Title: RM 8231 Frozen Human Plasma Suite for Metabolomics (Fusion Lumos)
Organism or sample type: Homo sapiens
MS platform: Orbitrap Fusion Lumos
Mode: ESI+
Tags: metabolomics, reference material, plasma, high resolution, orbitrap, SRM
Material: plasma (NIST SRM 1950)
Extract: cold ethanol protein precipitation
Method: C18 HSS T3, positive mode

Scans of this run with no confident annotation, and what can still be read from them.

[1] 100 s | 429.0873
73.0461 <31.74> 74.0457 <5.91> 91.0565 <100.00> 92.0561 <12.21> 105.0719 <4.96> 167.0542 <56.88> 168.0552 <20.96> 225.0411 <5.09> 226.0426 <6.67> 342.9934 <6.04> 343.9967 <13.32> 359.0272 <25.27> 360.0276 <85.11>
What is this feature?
Reads as siloxane background ion. This scan alone may not settle the call.

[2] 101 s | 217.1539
84.0801 <100.00> [C5H10N+ (C5H11NO3 lost)] 85.0641 <4.51> [C5H9O+ (C5H12N2O2 lost)] 86.0957 <5.83> [C5H12N+ (C5H9NO3 lost)] 114.1270 <5.08> [C7H16N+ (C3H5NO3 lost)] 126.0905 <7.17> [C7H12NO+ (C3H9NO2 lost)] 130.0854 <20.47> [C6H12NO2+ (C4H9NO lost)] 130.1218 <10.62> [C7H16NO+ (C3H5NO2 lost)] 175.1434 <14.54> [C8H19N2O2+ (C2H2O lost)] 217.1539 <32.45> [C10H21N2O3+ (precursor)]
Identity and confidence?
Likely N2-acetyl,N6,N6-dimethyllysine, CC(=O)NC(CCCCN(C)C)C(=O)O (C10H20N2O3, [M+H]+).
Structure candidates for C10H20N2O3 [M+H]+, most likely first: N2-acetyl,N6,N6-dimethyllysine, CC(=O)NC(CCCCN(C)C)C(=O)O, p=0.70; other, p=0.30

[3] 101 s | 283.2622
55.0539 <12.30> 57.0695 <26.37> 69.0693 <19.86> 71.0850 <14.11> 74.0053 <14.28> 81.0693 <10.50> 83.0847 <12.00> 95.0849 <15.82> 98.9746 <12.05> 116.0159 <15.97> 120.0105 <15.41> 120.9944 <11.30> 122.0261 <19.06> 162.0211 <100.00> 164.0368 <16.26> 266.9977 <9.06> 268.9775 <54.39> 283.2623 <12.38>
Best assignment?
Likely formula C18H34O2 ([M+H]+, ion C18H35O2+). Much of the strong signal is not assigned to this ion.

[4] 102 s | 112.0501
52.0178 <4.30> [C3H2N+ (CH4N2O lost)] 56.0491 <6.91> [C3H6N+ (CN2O lost)] 56.9644 <11.60> 67.0285 <5.77> [C3H3N2+ (CH3NO lost)] 67.0537 <3.68> 68.0125 <6.35> [C3H2NO+ (CH4N2 lost)] 68.0489 <5.22> 69.0442 <17.42> [C3H5N2+ (HNCO lost)] 70.0646 <4.04> 84.0801 <5.81> 94.0393 <8.18> [C4H4N3+ (H2O lost)] 95.0233 <63.38> [C4H3N2O+ (NH3 lost)] 112.0497 <100.00> [C4H6N3O+ (precursor)]
Best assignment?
Tentatively Cytosine, N=c1ccnc(O)[nH]1 or a related isomer (C4H5N3O, [M+H]+). Likely class: Diazines.
Structure candidates for C4H5N3O [M+H]+, most likely first: Cytosine, N=c1ccnc(O)[nH]1, p=0.43; 1-hydroxypyrimidin-4-imine, N=c1ccn(O)cn1, p=0.05; other, p=0.52

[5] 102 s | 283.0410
55.0538 <18.66> [C4H7+] 57.0695 <34.72> [C4H9+] 69.0694 <20.41> [C5H9+] 71.0850 <16.17> [C5H11+] 73.0463 <11.20> 81.0692 <12.89> [C6H9+] 83.0849 <15.37> [C6H11+ (C2H4N2O5S2 lost)] 95.0850 <13.82> [C7H11+ (CH4N2O5S2 lost)] 97.1005 <10.16> [C7H13+ (CH2N2O5S2 lost)] 98.9746 <16.76> [H3O4S+ (C8H12N2OS lost)] 116.0156 <13.20> [C4H6NOS+ (C4H9NO4S lost)] 120.9944 <10.36> [C3H5O3S+ (C5H10N2O2S lost)] 122.0263 <13.44> [C3H8NO2S+ (C5H7NO3S lost)] 134.0955 <13.43> 162.0211 <68.90> [C5H8NO3S+ (C3H7NO2S lost)] 164.0367 <10.21> [C5H10NO3S+ (C3H5NO2S lost)] 266.9983 <18.13> 268.9773 <100.00>
Identity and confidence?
Ion formula C8H15N2O5S2+; adduct and structure open.

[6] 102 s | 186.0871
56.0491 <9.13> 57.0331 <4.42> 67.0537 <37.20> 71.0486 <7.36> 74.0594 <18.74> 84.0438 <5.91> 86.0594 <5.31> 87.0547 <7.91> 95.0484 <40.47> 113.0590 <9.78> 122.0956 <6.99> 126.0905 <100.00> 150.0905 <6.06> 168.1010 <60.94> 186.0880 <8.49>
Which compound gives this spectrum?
Ion formula C7H12N3O3+; adduct and structure open. Possibly formed in the source.

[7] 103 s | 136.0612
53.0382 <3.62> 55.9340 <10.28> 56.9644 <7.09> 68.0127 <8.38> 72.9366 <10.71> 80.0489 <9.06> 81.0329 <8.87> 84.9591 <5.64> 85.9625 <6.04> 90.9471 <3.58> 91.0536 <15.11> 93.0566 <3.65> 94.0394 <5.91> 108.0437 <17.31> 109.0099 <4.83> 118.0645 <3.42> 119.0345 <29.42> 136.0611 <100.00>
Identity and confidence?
Ion formula C5H6N5+; adduct and structure open.

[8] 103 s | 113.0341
56.9644 <5.47> 67.0537 <7.81> 68.0126 <6.15> [C3H2NO+ (CH3NO lost)] 70.0282 <100.00> [C3H4NO+ (HNCO lost)] 86.9921 <5.58> 95.0233 <7.73> [C4H3N2O+ (H2O lost)] 96.0073 <62.26> [C4H2NO2+ (NH3 lost)] 105.0025 <7.45> 113.0338 <77.69> [C4H5N2O2+ (precursor)]
Best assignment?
Tentatively Uracil, O=c1cc[nH]c(=O)[nH]1 (C4H4N2O2, [M+H]+). Likely class: Diazines.
Structure candidates for C4H4N2O2 [M+H]+, most likely first: Uracil, O=c1cc[nH]c(=O)[nH]1, p=0.61; other, p=0.39

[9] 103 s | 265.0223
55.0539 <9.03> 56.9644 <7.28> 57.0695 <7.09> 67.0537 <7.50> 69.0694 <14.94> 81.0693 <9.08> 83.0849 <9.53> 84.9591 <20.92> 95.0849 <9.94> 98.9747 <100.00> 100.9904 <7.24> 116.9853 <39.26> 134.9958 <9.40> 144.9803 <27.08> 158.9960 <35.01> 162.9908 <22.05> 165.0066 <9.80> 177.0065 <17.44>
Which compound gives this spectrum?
Likely calcium adduct ion: CaC7H13O8+. This scan alone may not settle the call.

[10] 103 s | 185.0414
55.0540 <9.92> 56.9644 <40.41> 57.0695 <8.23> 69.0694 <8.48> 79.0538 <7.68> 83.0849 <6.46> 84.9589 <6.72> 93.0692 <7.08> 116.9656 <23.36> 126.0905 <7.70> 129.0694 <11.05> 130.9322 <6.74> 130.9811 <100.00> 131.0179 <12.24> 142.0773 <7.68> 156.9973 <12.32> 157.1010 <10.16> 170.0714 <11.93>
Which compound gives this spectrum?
Best ion formula, uncertain: C6H10NaO5+. This scan alone may not settle the call. Much of the strong signal is not assigned to this ion.

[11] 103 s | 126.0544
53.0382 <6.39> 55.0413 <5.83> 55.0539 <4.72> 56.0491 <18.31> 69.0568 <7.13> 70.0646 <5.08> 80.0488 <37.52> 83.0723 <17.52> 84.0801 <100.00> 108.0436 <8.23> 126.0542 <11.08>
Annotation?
Likely formula C6H7NO2 ([M+H]+, ion C6H8NO2+). Much of the strong signal is not assigned to this ion.

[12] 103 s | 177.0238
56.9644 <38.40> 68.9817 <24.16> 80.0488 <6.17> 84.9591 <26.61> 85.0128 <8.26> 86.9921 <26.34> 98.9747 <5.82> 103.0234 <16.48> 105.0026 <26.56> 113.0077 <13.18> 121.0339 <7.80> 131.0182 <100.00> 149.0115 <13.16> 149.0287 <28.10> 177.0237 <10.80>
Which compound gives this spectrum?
Mass differences fit CO to 149.0287, CH2O2 to 131.0182, CH2O2 + H2O to 113.0077, C2H2O3 to 103.0234.

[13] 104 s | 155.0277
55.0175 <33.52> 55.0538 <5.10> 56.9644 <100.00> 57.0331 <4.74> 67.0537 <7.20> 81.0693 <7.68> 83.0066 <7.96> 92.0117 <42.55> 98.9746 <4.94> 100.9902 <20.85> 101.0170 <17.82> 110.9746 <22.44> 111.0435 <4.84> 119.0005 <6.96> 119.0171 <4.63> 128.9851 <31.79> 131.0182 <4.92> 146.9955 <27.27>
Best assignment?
Small ions: 67.0537 C5H7+, 55.0538 C4H7+, 55.0175 C3H3O+.

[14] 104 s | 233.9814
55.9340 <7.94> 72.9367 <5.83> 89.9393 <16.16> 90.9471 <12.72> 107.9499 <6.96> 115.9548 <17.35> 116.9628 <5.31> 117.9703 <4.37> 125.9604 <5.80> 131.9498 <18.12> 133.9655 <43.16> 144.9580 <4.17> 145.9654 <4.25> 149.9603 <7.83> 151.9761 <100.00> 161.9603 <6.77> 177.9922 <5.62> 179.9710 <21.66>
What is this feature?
Reads as inorganic or metal-containing ion.

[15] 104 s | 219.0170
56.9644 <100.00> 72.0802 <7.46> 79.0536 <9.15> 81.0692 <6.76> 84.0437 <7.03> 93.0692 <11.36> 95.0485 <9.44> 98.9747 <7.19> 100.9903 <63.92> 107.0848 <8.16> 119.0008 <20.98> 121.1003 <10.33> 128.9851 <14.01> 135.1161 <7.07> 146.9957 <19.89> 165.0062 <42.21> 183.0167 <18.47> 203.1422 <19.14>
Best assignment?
Mass differences fit C6H10O5 to 56.9644. Small ions: 84.0437 C4H6NO+.
